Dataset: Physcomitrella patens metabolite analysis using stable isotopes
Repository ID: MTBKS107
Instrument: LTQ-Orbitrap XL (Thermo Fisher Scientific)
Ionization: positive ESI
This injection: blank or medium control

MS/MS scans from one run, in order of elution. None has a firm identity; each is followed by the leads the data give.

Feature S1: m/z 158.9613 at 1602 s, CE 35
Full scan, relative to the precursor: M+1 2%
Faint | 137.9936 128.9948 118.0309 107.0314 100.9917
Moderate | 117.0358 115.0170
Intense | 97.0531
Likely inorganic or metal-containing ion. A better scan would help confirm this.

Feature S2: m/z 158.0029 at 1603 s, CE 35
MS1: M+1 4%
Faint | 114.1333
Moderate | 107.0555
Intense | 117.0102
Likely inorganic or metal-containing ion. A better scan would help confirm this.

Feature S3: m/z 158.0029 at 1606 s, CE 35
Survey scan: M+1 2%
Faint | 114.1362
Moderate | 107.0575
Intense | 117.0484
Likely inorganic or metal-containing ion. A better scan would help confirm this.
